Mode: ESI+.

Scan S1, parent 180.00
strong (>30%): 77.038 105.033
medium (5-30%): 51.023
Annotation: Likely inorganic or metal-containing ion. This scan alone may not settle the call. Confidence 0.78. tR 308 s.

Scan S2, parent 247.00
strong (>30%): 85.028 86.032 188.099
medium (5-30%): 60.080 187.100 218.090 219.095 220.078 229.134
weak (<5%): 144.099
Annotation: Likely inorganic or metal-containing ion. This scan alone may not settle the call. Confidence 0.78. tR 308 s.

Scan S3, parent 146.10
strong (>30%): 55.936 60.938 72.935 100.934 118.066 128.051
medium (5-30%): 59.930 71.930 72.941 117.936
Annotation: Likely inorganic or metal-containing ion. This scan alone may not settle the call. Confidence 0.78. tR 309 s.

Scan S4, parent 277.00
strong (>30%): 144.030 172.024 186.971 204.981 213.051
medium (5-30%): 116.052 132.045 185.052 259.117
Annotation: Likely inorganic or metal-containing ion. This scan alone may not settle the call. Confidence 0.78. tR 310 s.

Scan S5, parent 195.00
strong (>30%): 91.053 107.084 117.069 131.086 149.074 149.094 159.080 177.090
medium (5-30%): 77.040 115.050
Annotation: Formula: undetermined. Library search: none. tR 310 s.

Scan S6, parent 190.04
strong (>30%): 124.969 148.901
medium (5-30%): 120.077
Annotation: Likely inorganic or metal-containing ion. This scan alone may not settle the call. Confidence 0.78. tR 311 s.

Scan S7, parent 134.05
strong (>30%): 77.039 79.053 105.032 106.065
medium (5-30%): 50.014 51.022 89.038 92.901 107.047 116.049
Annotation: Likely inorganic or metal-containing ion. This scan alone may not settle the call. Confidence 0.78. tR 312 s.

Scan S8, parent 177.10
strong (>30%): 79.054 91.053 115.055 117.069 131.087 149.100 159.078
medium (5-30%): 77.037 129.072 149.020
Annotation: Low-mass fragments fit 79.054 C6H7+. Formula: undetermined. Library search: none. tR 312 s.

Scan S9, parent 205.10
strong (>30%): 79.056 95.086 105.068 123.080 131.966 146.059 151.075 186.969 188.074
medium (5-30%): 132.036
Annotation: Low-mass fragments fit 95.086 C7H11+. Formula: undetermined. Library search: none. The spectrum may be mixed. tR 312 s.

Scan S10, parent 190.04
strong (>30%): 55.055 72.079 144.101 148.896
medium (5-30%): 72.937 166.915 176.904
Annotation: Likely inorganic or metal-containing ion. This scan alone may not settle the call. Confidence 0.78. tR 314 s.

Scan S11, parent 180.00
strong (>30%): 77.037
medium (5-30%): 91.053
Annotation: Likely inorganic or metal-containing ion. This scan alone may not settle the call. Confidence 0.78. tR 318 s.

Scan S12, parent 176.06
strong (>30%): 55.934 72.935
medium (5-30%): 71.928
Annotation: Likely inorganic or metal-containing ion. This scan alone may not settle the call. Confidence 0.78. tR 319 s.

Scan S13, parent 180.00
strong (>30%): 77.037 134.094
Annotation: Likely inorganic or metal-containing ion. This scan alone may not settle the call. Confidence 0.78. tR 321 s.

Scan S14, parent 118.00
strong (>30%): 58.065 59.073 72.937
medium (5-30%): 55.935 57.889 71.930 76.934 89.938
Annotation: Likely inorganic or metal-containing ion. Confidence 0.80. tR 325 s.

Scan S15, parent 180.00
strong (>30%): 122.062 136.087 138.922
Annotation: Likely inorganic or metal-containing ion. This scan alone may not settle the call. Confidence 0.78. tR 328 s.

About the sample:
Sample origin: Mus musculus
Instrument: ABI Sciex 5600 TripleTOF
Study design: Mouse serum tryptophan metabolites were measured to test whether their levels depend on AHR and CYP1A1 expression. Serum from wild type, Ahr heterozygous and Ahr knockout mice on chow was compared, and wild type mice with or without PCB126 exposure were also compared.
This injection: material: serum; treatment: none (chow diet); genotype: Ahr heterozygous (Ahr+/-); chromatography: Reversed phase; ACQUITY UPLC BEH C18 (100 x 2.1mm,1.7um)
Data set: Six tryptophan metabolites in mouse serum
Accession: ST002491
